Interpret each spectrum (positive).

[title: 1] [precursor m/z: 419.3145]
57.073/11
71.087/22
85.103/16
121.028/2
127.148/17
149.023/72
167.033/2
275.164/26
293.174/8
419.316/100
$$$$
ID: Likely Diisononyl phthalate, CC(C)CCCCCCOC(=O)c1ccccc1C(=O)OCCCCCCC(C)C or a close isomer (C26H42O4, [M+H]+). Likely class: Benzene and substituted derivatives. tR 294 s.
Annotated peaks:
m/z 127.148 C9H19+
m/z 149.023 C8H5O3+
m/z 275.164 C17H23O3+
m/z 293.174 C17H25O4+
m/z 419.316 C26H43O4+ (precursor)
Possible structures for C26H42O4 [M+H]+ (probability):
Diisononyl phthalate, CC(C)CCCCCCOC(=O)c1ccccc1C(=O)OCCCCCCC(C)C: 0.44
Bis(3,5,5-trimethylhexyl) phthalate, CC(CCOC(=O)c1ccccc1C(=O)OCCC(C)CC(C)(C)C)CC(C)(C)C: 0.08
none of these: 0.48

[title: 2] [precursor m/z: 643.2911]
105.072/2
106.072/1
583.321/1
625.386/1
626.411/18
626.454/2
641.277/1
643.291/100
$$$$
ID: Ion formula probably C33H50NaO7P2+. Another ion of the same compound would help confirm this. tR 296 s.

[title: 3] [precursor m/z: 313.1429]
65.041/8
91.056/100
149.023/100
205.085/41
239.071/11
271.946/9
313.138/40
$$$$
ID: Ion formula C19H21O4+; adduct and structure open. tR 300 s.
Annotated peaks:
m/z 149.023 C8H5O3+
m/z 205.085 C12H13O3+
m/z 239.071 C15H11O3+ (C4H10O lost)

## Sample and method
Species: Homo sapiens
This injection: material: plasma
Study: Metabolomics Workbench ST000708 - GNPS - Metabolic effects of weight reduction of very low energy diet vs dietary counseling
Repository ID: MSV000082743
